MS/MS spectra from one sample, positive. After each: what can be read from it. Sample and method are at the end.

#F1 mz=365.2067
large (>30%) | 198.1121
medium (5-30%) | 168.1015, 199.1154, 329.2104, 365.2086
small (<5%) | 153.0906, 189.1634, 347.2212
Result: Tentative composition C22H30NaO3+. This ion alone may not settle the call. Much of the strong signal is not assigned to this ion. Retention 408 s.

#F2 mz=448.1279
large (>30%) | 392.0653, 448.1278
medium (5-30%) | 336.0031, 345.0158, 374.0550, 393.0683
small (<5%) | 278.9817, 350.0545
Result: Reads as metal adduct ion. Retention 409 s.

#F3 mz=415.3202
large (>30%) | 253.1944 [C19H25+ (C8H18O3 lost)], 271.2049 [C19H27O+ (C8H16O2 lost)], 415.3193 [C27H43O3+ precursor]
medium (5-30%) | 58.0653, 69.0698 [C5H9+], 95.0853 [C7H11+], 107.0852 [C8H11+], 109.1009 [C8H13+], 119.0853 [C9H11+], 121.1009, 133.1008 [C10H13+], 147.1164 [C11H15+], 157.1008 [C12H13+], 159.1164 [C12H15+], 175.1112 [C12H15O+], 254.1977, 272.2083, 273.2206 [C19H29O+ (C8H14O2 lost)]
Result: [M+H]+ of C27H42O3; probably diosgenin, CC1CCC2(OC1)OC1CC3C4CC=C5CC(O)CCC5(C)C4CCC3(C)C1C2C or a near isomer. Retention 410 s.
Structure candidates for C27H42O3 [M+H]+, most likely first: diosgenin, CC1CCC2(OC1)OC1CC3C4CC=C5CC(O)CCC5(C)C4CCC3(C)C1C2C (0.23); CC1CCC2(OC1)OC1CC3C4CC(O)C5CC=CCC5(C)C4CCC3(C)C1C2C (0.07); Pseudodiosgenin, CC1=C(CCC(C)CO)OC2CC3C4CC=C5CC(O)CCC5(C)C4CCC3(C)C12 (0.04); other (0.66)

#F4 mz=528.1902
large (>30%) | 528.1906 [C29H24FN7NaO+ precursor]
medium (5-30%) | 313.2726, 334.1089
small (<5%) | 57.0700 [C4H9+], 69.0698 [C5H9+], 71.0854 [C5H11+], 85.1008 [C6H13+], 95.0853 [C7H11+], 117.0543, 314.2759, 372.0392, 375.0643, 430.1173 [C23H14FN7Na+ (C6H10O lost)], 435.1324, 439.0934, 454.1166 [C25H14FN7Na+ (C4H10O lost)], 472.1283 [C25H16FN7NaO+ (C4H8 lost)], 495.1556
Result: Tentative composition C29H24FN7NaO+. A better scan would help confirm this. Retention 412 s.

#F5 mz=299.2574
large (>30%) | 62.0601, 81.0697 [C6H9+]
medium (5-30%) | 57.0701 [C4H9+], 67.0542 [C5H7+], 69.0698 [C5H9+], 71.0854 [C5H11+], 83.0853 [C6H11+], 95.0853 [C7H11+], 97.1010 [C7H13+], 109.1010 [C8H13+ (C10H22O3 lost)], 111.1166 [C8H15+ (C10H20O3 lost)], 123.1165 [C9H15+ (C9H20O3 lost)], 141.1271 [C9H17O+ (C9H18O2 lost)], 155.1427 [C10H19O+ (C8H16O2 lost)], 245.2259 [C18H29+ (3 H2O lost)], 263.2362 [C18H31O+ (2 H2O lost)], 281.2458, 283.2625
Result: Ion formula C18H35O3+; adduct and structure open. Likely class: Fatty Acyls. Retention 412 s.
Structure candidates for C18H34O3 [M+H]+, most likely first: 10-Oxooctadecanoic acid, CCCCCCCCC(=O)CCCCCCCCC(=O)O (0.12); FA 18:1+1O, CCCCCCCCC1OC1CCCCCCCC(=O)O (0.07); other (0.81)

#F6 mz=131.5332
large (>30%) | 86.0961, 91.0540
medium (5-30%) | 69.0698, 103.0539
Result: Unassigned. Retention 413 s.

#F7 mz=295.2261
large (>30%) | 93.0697 [C7H9+], 151.1115 [C10H15O+ (C8H16O2 lost)], 277.2155 [C18H29O2+ (H2O lost)]
medium (5-30%) | 67.0542 [C5H7+], 69.0698 [C5H9+], 71.0854 [C5H11+], 79.0541 [C6H7+], 81.0697 [C6H9+], 95.0490 [C6H7O+], 95.0853 [C7H11+], 99.0803 [C6H11O+ (C12H20O2 lost)], 105.0697 [C8H9+ (C10H22O3 lost)], 107.0853 [C8H11+ (C10H20O3 lost)], 133.1010 [C10H13+ (C8H18O3 lost)], 147.1165 [C11H15+ (C7H16O3 lost)], 149.1322 [C11H17+ (C7H14O3 lost)], 161.1321 [C12H17+ (C6H14O3 lost)], 179.1427 [C12H19O+ (C6H12O2 lost)]
Result: A weak lead: FA 18:3;O, C18H30O3, [M+H]+. Retention 418 s.

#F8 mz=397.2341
large (>30%) | 207.0624 [C9H12NaO4+ (C14H22 lost)], 397.2338 [C23H34NaO4+ precursor]
medium (5-30%) | 67.0542 [C5H7+], 69.0698 [C5H9+], 81.0698 [C6H9+], 88.0392, 95.0854 [C7H11+], 101.0232 [C4H5O3+], 107.0853 [C8H11+], 109.1010 [C8H13+], 119.0853 [C9H11+], 121.1011, 133.0647 [C9H9O+], 133.1010 [C10H13+], 134.0445, 135.0802 [C9H11O+], 207.1010 [C12H15O3+ (C11H19NaO lost)], 253.1950 [C19H25+ (C4H9NaO4 lost)]
Result: Likely formula C23H34O4 ([M+Na]+, ion C23H34NaO4+). Retention 421 s.

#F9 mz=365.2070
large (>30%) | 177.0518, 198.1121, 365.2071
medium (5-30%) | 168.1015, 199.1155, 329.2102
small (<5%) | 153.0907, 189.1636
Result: Tentative composition C22H30NaO3+. A better scan would help confirm this. Much of the strong signal is not assigned to this ion. Retention 421 s.

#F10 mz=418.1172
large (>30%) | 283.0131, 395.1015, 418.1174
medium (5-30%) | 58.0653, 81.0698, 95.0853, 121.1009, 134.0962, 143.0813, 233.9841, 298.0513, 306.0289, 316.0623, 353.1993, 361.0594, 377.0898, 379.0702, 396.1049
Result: By mass alone: 143.0813 C6H11N2O2+, 134.0962 C9H12N+, 95.0853 C7H11+, 81.0698 C6H9+, 58.0653 C3H8N+. Retention 423 s.

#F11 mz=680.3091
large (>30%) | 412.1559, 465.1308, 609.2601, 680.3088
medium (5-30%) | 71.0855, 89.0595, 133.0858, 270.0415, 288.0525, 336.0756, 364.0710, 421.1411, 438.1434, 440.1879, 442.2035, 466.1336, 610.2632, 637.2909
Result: By mass alone: 133.0858 C6H13O3+, 89.0595 C4H9O2+, 71.0855 C5H11+. Often a marker: 133.0858 (polyethylene glycol unit), 89.0595 (polyethylene glycol unit); isomers are possible. Retention 425 s.

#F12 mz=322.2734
large (>30%) | 62.0602 [C2H8NO+]
medium (5-30%) | 67.0542 [C5H7+], 81.0697 [C6H9+], 93.0698 [C7H9+], 95.0854 [C7H11+], 107.0854 [C8H11+], 109.1011 [C8H13+], 121.1010, 179.1428 [C12H19O+ (C8H17NO lost)], 243.2103 [C18H27+ (C2H9NO2 lost)], 261.2209 [C18H29O+ (C2H7NO lost)], 322.2744 [C20H36NO2+ precursor]
small (<5%) | 135.1166 [C10H15+ (C10H21NO2 lost)], 177.1634 [C13H21+ (C7H15NO2 lost)]
Result: A weak lead: NAE 18:3, C20H35NO2, [M+H]+. Retention 426 s.

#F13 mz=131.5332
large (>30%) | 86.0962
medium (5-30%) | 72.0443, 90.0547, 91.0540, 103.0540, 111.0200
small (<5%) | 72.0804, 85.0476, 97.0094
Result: No annotation. Retention 427 s.

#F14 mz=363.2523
large (>30%) | 62.0601, 95.0489 [C6H7O+], 109.1010 [C8H13+], 123.0437 [C7H7O2+], 155.0699 [C8H11O3+], 203.1790 [C15H23+ (C7H12O4 lost)], 343.2621, 345.2413 [C22H33O3+ (H2O lost)], 363.2537 [C22H35O4+ precursor]
medium (5-30%) | 81.0697 [C6H9+], 95.0853 [C7H11+], 107.0853 [C8H11+], 121.1009, 135.1165 [C10H15+], 191.1791 [C14H23+ (C8H12O4 lost)], 295.2050 [C21H27O+ (CH8O3 lost)], 343.7637, 350.2356
Result: Likely formula C22H34O4 ([M+H]+, ion C22H35O4+). Likely class: Prenol lipids. Retention 432 s.

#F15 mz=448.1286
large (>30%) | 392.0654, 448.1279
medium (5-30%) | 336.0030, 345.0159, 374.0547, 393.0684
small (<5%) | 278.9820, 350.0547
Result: Reads as metal adduct ion. Retention 432 s.

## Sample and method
Source: Alternaria
MS platform: Q Exactive
Preparation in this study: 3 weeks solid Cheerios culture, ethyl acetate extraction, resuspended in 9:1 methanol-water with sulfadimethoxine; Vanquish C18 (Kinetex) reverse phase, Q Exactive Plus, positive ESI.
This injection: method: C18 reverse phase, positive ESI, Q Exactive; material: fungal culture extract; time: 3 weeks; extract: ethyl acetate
Project: Chemical and Genetic Fungal Diversity
MassIVE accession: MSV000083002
